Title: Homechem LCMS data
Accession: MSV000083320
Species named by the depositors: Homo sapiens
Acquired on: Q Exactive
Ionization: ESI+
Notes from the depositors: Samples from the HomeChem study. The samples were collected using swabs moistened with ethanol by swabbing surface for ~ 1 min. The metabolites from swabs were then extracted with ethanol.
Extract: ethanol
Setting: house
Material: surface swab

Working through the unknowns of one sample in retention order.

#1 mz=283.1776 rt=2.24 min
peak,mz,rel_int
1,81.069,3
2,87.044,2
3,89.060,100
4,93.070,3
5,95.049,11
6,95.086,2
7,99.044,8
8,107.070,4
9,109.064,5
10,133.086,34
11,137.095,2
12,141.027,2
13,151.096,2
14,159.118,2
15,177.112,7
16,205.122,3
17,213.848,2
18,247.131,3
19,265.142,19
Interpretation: By mass alone: 133.086 C6H13O3+, 109.064 C7H9O+, 95.049 C6H7O+, 89.060 C4H9O2+. Possible markers: 133.086 (polyethylene glycol unit), 89.060 (polyethylene glycol unit).

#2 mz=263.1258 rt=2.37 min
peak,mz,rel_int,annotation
1,95.049,51,C6H7O+
2,95.085,49,C7H11+
3,99.044,94,C5H7O2+
4,105.070,49,C8H9+
5,107.085,51,C8H11+
6,109.065,49,C7H9O+
7,119.085,81,C9H11+
8,121.065,48,C8H9O+
9,121.101,45,C9H13+
10,135.080,71,C9H11O+
11,145.101,50,C11H13+
12,147.080,68,C10H11O+
13,149.096,46,C10H13O+
14,159.116,62,C12H15+
15,161.096,79,C11H13O+
16,175.075,48,C11H11O2+ loss of C2H9NaO2
17,187.112,58,C13H15O+ loss of H5NaO3
18,189.090,45,C12H13O2+ loss of CH7NaO2
19,205.123,100,C13H17O2+ loss of H3NaO2
20,207.101,78,C12H15O3+ loss of CH5NaO
21,229.122,51,
22,247.133,95,
Interpretation: Tentative composition C13H20NaO4+. Another ion of the same compound would help confirm this.

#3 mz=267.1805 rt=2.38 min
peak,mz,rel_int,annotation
1,75.044,5,C3H7O2+
2,85.065,3,
3,87.044,7,C4H7O2+
4,89.060,100,C4H9O2+
5,97.065,3,
6,99.044,3,
7,101.060,4,
8,103.075,23,C5H11O2+
9,107.070,3,
10,109.065,2,
11,111.080,2,
12,123.080,3,
13,125.059,5,C7H9O2+
14,133.086,18,C6H13O3+
15,147.101,10,C7H15O3+
16,149.096,3,
17,191.107,3,
18,209.117,8,
19,209.138,2,
20,231.138,3,
21,249.148,4,
22,267.179,5,C12H27O6+ precursor
Interpretation: C12H27O6+; most likely C12H26O6 as [M+H]+. No structure assigned.

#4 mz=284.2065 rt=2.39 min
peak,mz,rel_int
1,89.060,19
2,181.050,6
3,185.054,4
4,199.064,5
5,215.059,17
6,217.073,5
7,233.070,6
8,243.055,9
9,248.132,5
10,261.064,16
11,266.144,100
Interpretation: Tentative composition C12H30NO6+. Another ion of the same compound would help confirm this.

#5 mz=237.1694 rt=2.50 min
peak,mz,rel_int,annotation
1,87.044,30,C4H7O2+
2,93.070,27,C7H9+
3,95.049,18,C6H7O+
4,95.085,22,C7H11+
5,99.044,24,C5H7O2+
6,103.075,67,C5H11O2+
7,107.085,19,C8H11+
8,109.065,49,C7H9O+
9,121.065,31,C8H9O+
10,131.085,22,
11,133.101,19,C10H13+
12,149.023,65,
13,149.096,38,C10H13O+ loss of CH12O4
14,151.123,31,
15,153.091,18,C9H13O2+ loss of C2H12O3
16,177.091,51,
17,177.127,27,
18,191.106,37,
19,193.049,100,
20,195.101,28,
21,219.102,32,
22,219.138,27,
Interpretation: C11H25O5+; most likely C11H24O5 as [M+H]+. No structure assigned. This scan alone may not settle the call.

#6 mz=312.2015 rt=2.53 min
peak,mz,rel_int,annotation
1,75.004,3,
2,75.044,3,
3,87.044,100,C4H7O2+
4,89.060,48,C4H9O2+
5,93.070,3,
6,97.028,3,
7,103.075,6,C5H11O2+
8,115.039,4,
9,131.070,24,C6H11O3+
10,133.086,34,C6H13O3+
11,175.096,23,
12,177.112,8,C8H17O4+
13,207.122,3,
14,209.137,5,C9H21O5+
15,212.079,5,
16,219.123,4,C10H19O5+ loss of C3H11NO2
17,295.174,5,C13H27O7+ loss of NH3
18,312.203,23,C13H30NO7+ precursor
Interpretation: C13H30NO7+; most likely C13H26O7 as [M+NH4]+. No structure assigned.
Chance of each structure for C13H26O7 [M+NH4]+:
  COCCOCCOCCOCCOCCC(=O)OC 0.29
  OCCOCCOCCOCCOCCOCC1CO1 0.04
  COCCOCCOCCOCCOCCOCC=O 0.04
  not listed 0.63

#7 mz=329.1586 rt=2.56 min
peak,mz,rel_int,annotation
1,85.028,9,C4H5O2+
2,88.038,3,
3,107.049,100,C7H7O+
4,123.044,4,C7H7O2+
5,131.049,6,C9H7O+
6,145.065,6,C10H9O+
7,149.060,4,
8,149.096,14,C10H13O+
9,157.064,3,
10,173.059,17,C11H9O2+
11,185.095,3,
12,197.097,4,
13,201.043,4,
14,203.071,3,
15,215.070,4,C13H11O3+
16,215.107,5,C14H15O2+
17,225.260,3,
18,233.080,8,C13H13O4+ loss of C3H12O3
19,266.738,4,
20,283.121,5,
21,297.075,7,
22,329.157,10,C16H25O7+ precursor
Interpretation: Tentatively Rhododendrin, CC(CCc1ccc(O)cc1)OC1OC(CO)C(O)C(O)C1O or a related isomer (C16H24O7, [M+H]+).
Chance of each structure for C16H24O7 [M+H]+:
  Rhododendrin, CC(CCc1ccc(O)cc1)OC1OC(CO)C(O)C(O)C1O 0.37
  CC(O)CCc1ccc(OC2OC(CO)C(O)C(O)C2O)cc1 0.10
  CC(CCc1ccc(O)cc1)OC1C(O)OC(CO)C(O)C1O 0.03
  not listed 0.50

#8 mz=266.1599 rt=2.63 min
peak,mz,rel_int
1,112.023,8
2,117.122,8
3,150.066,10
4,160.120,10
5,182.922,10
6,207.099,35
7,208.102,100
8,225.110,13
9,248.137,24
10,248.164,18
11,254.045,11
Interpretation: Tentative composition C11H24NO6+. Another ion of the same compound would help confirm this.

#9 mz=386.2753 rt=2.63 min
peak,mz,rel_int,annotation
1,87.044,100,C4H7O2+
2,89.060,86,C4H9O2+
3,103.039,2,
4,103.075,5,C5H11O2+
5,113.060,6,C6H9O2+
6,131.070,16,C6H11O3+
7,133.086,43,C6H13O3+
8,175.097,4,C8H15O4+
9,177.112,10,C8H17O4+
10,195.121,2,
11,201.111,2,
12,219.123,8,
13,239.149,3,
14,283.175,37,C12H27O7+
15,307.175,4,
16,341.216,5,C15H33O8+ loss of C2H7N
17,368.212,2,
18,386.274,4,C17H40NO8+ precursor
Interpretation: Tentative composition C17H40NO8+.

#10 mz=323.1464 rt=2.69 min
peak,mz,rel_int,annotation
1,83.049,2,C5H7O+
2,89.060,3,C4H9O2+
3,97.065,1,C6H9O+
4,99.044,2,C5H7O2+
5,101.059,2,C5H9O2+
6,107.085,3,C8H11+
7,109.065,2,C7H9O+
8,111.044,5,C6H7O2+
9,111.080,4,C7H11O+
10,121.064,1,C8H9O+
11,149.096,1,C10H13O+
12,153.090,2,C9H13O2+
13,155.070,13,C8H11O3+
14,155.106,1,C9H15O2+
15,161.096,1,C11H13O+
16,165.092,1,C10H13O2+
17,173.081,23,C8H13O4+
18,217.107,3,C10H17O5+
19,234.087,2,
20,265.104,6,C12H18NaO5+ loss of C3H6O
21,305.133,9,
22,323.146,100,C15H24NaO6+ precursor
Interpretation: C15H24NaO6+; most likely C15H24O6 as [M+Na]+. No structure assigned.

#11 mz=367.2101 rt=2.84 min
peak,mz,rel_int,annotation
1,83.049,3,C5H7O+
2,89.060,3,C4H9O2+
3,99.044,1,C5H7O2+
4,101.060,3,C5H9O2+
5,109.065,1,C7H9O+
6,111.044,7,C6H7O2+
7,127.075,1,C7H11O2+
8,129.054,3,C6H9O3+
9,133.086,3,C6H13O3+
10,155.070,15,C8H11O3+
11,173.081,34,C8H13O4+
12,217.107,3,C10H17O5+
13,223.131,1,
14,239.149,1,
15,251.089,1,
16,261.133,2,C12H21O6+
17,267.157,1,
18,309.133,1,
19,309.167,5,C15H26NaO5+ loss of C3H6O
20,349.161,2,
21,349.199,7,C18H30NaO5+ loss of H2O
22,367.209,100,C18H32NaO6+ precursor
Interpretation: C18H32NaO6+; most likely C18H32O6 as [M+Na]+. No structure assigned. This scan alone may not settle the call.

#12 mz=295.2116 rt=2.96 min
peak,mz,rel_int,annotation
1,85.065,3,
2,87.080,3,
3,99.080,5,C6H11O+
4,101.060,12,C5H9O2+
5,103.075,100,C5H11O2+
6,115.075,6,C6H11O2+
7,117.091,37,C6H13O2+
8,131.049,3,
9,133.065,8,C9H9O+
10,135.080,5,C9H11O+
11,145.064,4,
12,151.038,5,
13,151.075,4,
14,161.117,16,C8H17O3+
15,163.075,15,
16,175.133,4,
17,179.128,5,C8H19O4+
18,209.117,5,
19,211.075,8,
20,237.091,5,
21,277.120,4,
22,295.211,8,C14H31O6+ precursor
Interpretation: C14H31O6+; most likely C14H30O6 as [M+H]+. No structure assigned.

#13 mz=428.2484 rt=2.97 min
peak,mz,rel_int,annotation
1,83.049,3,
2,89.060,21,C4H9O2+
3,101.060,5,C5H9O2+
4,111.044,15,C6H7O2+
5,127.075,2,
6,129.055,6,C6H9O3+
7,133.086,9,C6H13O3+
8,137.060,3,
9,155.070,47,C8H11O3+
10,173.081,100,C8H13O4+
11,217.107,14,C10H17O5+
12,261.133,10,
13,283.175,5,C12H27O7+
14,305.159,6,
15,393.211,12,C18H33O9+ loss of H2O + NH3
Interpretation: Tentatively O=C(O)CCCCC(=O)OCCOCCOCCOCCOCCOCCO or a related isomer (C18H34O10, [M+NH4]+).
Chance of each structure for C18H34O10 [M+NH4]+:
  O=C(O)CCCCC(=O)OCCOCCOCCOCCOCCOCCO 0.38
  not listed 0.62

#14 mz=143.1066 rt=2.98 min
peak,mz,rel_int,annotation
1,78.997,3,
2,79.018,63,
3,79.054,13,C6H7+ loss of C2H8O2
4,81.070,12,C6H9+ loss of C2H6O2
5,83.049,31,C5H7O+ loss of C3H8O
6,83.086,25,C6H11+ loss of C2H4O2
7,85.065,86,C5H9O+ loss of C3H6O
8,88.023,35,
9,97.007,18,
10,97.065,27,C6H9O+ loss of C2H6O
11,97.101,54,C7H13+ loss of CH2O2
12,99.044,10,C5H7O2+ loss of C3H8
13,100.113,4,
14,107.085,100,C8H11+ loss of 2 H2O
15,114.115,12,
16,115.054,6,
17,115.075,30,C6H11O2+ loss of C2H4
18,120.023,44,
19,125.096,81,C8H13O+ loss of H2O
20,128.062,31,
21,143.106,54,C8H15O2+ precursor
Interpretation: C8H15O2+; most likely C8H14O2 as [M+H]+. No structure assigned.
Chance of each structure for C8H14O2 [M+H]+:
  octane-2,7-dione, CC(=O)CCCCC(C)=O 0.08
  3-methylheptane-2,6-dione, CC(=O)CCC(C)C(C)=O 0.04
  2-methyl-6-oxoheptanal, CC(=O)CCCC(C)C=O 0.03
  not listed 0.85

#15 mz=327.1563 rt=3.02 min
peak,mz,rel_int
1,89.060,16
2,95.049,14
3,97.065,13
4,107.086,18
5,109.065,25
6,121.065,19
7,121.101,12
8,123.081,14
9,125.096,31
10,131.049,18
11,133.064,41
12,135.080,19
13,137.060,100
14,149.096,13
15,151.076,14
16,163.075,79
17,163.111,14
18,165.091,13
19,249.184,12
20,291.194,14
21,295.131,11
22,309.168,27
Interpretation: Mass differences fit CH4O to 295.131. Ranked ion formulas (unconfirmed): C13H28O7P+ (score 0.58, explains 83%). Top candidate: [M+H]+ of C13H27O7P. Assuming C13H28O7P+: assigned ions: 295.131 C12H24O6P+, 165.091 C10H13O2+, 163.111 C11H15O+, 163.075 C10H11O2+, 151.076 C9H11O2+, 149.096 C10H13O+, 137.060 C8H9O2+, 135.080 C9H11O+, 133.064 C9H9O+, 131.049 C9H7O+, 125.096 C8H13O+, 123.081 C8H11O+, 121.101 C9H13+, 121.065 C8H9O+, 109.065 C7H9O+, 107.086 C8H11+, 97.065 C6H9O+, 95.049 C6H7O+, 89.060 C4H9O2+.

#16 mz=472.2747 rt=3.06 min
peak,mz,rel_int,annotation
1,83.049,4,C5H7O+
2,89.060,27,C4H9O2+
3,101.060,5,C5H9O2+
4,111.044,13,C6H7O2+
5,127.075,2,
6,129.054,4,C6H9O3+
7,133.086,18,C6H13O3+
8,137.059,4,C8H9O2+
9,155.070,50,C8H11O3+
10,173.081,100,C8H13O4+
11,177.112,5,C8H17O4+
12,199.096,3,
13,217.107,16,C10H17O5+
14,261.133,15,
15,305.159,7,
16,327.200,8,C14H31O8+
17,349.185,4,
18,393.213,3,
19,437.237,14,C20H37O10+ loss of H2O + NH3
20,455.250,2,
Interpretation: Tentatively O=C(O)CCCCC(=O)OCCOCCOCCOCCOCCOCCOCCO or a related isomer (C20H38O11, [M+NH4]+).
Chance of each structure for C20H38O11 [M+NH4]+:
  O=C(O)CCCCC(=O)OCCOCCOCCOCCOCCOCCOCCO 0.42
  not listed 0.58

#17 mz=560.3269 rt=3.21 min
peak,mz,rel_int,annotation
1,77.929,4,
2,87.044,4,C4H7O2+
3,89.060,44,C4H9O2+
4,101.060,6,C5H9O2+
5,111.044,17,C6H7O2+
6,129.054,6,C6H9O3+
7,133.086,26,C6H13O3+
8,155.070,65,C8H11O3+
9,173.081,100,C8H13O4+
10,177.112,4,C8H17O4+
11,217.106,21,C10H17O5+
12,261.133,16,C12H21O6+
13,305.160,10,C14H25O7+
14,311.290,4,
15,415.254,7,C18H39O10+
16,525.289,12,C24H45O12+ loss of H2O + NH3
Interpretation: Tentatively O=C(O)CCCCC(=O)OCCOCCOCCOCCOCCOCCOCCOCCOCCO or a related isomer (C24H46O13, [M+NH4]+).
Chance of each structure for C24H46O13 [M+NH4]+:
  O=C(O)CCCCC(=O)OCCOCCOCCOCCOCCOCCOCCOCCOCCO 0.41
  not listed 0.59

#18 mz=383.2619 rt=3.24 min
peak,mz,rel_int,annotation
1,75.044,28,C3H7O2+
2,79.054,12,C6H7+
3,83.049,10,C5H7O+
4,89.060,100,C4H9O2+
5,95.049,14,C6H7O+
6,97.065,11,C6H9O+
7,99.044,10,C5H7O2+
8,99.080,12,C6H11O+
9,101.060,10,C5H9O2+
10,103.075,37,C5H11O2+
11,109.065,11,C7H9O+
12,113.060,12,C6H9O2+
13,115.075,12,C6H11O2+
14,117.091,13,C6H13O2+
15,123.041,29,
16,123.080,10,C8H11O+
17,133.086,57,C6H13O3+
18,147.101,26,C7H15O3+
19,191.128,15,C9H19O4+
20,309.168,14,
21,325.162,10,
22,365.193,41,
Interpretation: Tentative composition C18H39O8+. This scan alone may not settle the call.

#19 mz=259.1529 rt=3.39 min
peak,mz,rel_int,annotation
1,79.054,15,C6H7+
2,81.070,15,C6H9+
3,83.049,4,C5H7O+
4,83.085,9,C6H11+
5,93.070,14,C7H9+
6,95.085,5,C7H11+
7,97.065,7,C6H9O+
8,97.101,40,C7H13+
9,99.044,13,C5H7O2+
10,107.085,19,C8H11+
11,109.101,7,C8H13+
12,119.085,4,C9H11+
13,121.101,19,C9H13+
14,125.096,28,C8H13O+
15,135.080,9,C9H11O+
16,139.111,22,C9H15O+
17,159.116,4,
18,189.111,4,
19,197.117,12,C11H17O3+ loss of C2H6O2
20,203.127,16,C10H19O4+ loss of C3H4O
21,215.128,100,C11H19O4+ loss of C2H4O
22,259.153,82,C13H23O5+ precursor
Interpretation: Tentative composition C13H23O5+.
Chance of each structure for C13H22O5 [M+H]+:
  10-(oxiran-2-ylmethoxy)-10-oxodecanoic acid, O=C(O)CCCCCCCCC(=O)OCC1CO1 0.21
  not listed 0.79

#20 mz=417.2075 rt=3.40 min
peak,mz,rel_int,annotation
1,81.070,2,C6H9+
2,95.049,3,C6H7O+
3,97.065,2,C6H9O+
4,99.044,4,C5H7O2+
5,105.070,2,C8H9+
6,107.085,2,C8H11+
7,109.065,2,C7H9O+
8,111.081,2,C7H11O+
9,119.085,4,C9H11+
10,125.096,2,C8H13O+
11,133.101,2,C10H13+
12,135.080,4,C9H11O+
13,163.075,3,C10H11O2+
14,167.070,15,C9H11O3+
15,173.059,4,C11H9O2+
16,180.945,2,
17,181.049,12,C9H9O4+
18,191.070,3,C11H11O3+
19,217.086,25,C13H13O3+
20,233.080,2,
21,261.131,2,C10H22NaO6+
22,417.209,100,C18H34NaO9+ precursor
Interpretation: C18H34NaO9+; most likely C18H34O9 as [M+Na]+. No structure assigned. Another ion of the same compound would help confirm this.

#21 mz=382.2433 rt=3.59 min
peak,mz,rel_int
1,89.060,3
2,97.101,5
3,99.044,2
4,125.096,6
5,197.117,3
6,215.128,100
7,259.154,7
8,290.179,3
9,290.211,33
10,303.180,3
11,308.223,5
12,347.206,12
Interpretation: C17H36NO8+; most likely C17H32O8 as [M+NH4]+. No structure assigned. Much of the strong signal is not assigned to this ion.

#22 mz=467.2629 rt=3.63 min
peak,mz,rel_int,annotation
1,109.065,2,C7H9O+
2,123.041,2,C5H8NaO2+
3,165.089,2,C8H14NaO2+
4,181.025,2,
5,225.110,2,C10H18NaO4+
6,251.089,2,C11H16NaO5+
7,251.125,16,C12H20NaO4+
8,265.142,5,C13H22NaO4+
9,291.157,3,C15H24NaO4+
10,293.136,3,C14H22NaO5+
11,309.167,8,C15H26NaO5+
12,325.163,3,C15H26NaO6+
13,335.183,3,C17H28NaO5+
14,351.177,16,C17H28NaO6+
15,365.195,2,
16,367.208,2,C18H32NaO6+
17,391.209,3,C20H32NaO6+ loss of C3H8O2
18,409.219,8,C20H34NaO7+ loss of C3H6O
19,411.094,2,
20,437.249,2,C22H38NaO7+ loss of CH2O
21,449.252,12,C23H38NaO7+ loss of H2O
22,467.261,100,C23H40NaO8+ precursor
Interpretation: C23H40NaO8+; most likely C23H40O8 as [M+Na]+. No structure assigned. This scan alone may not settle the call.
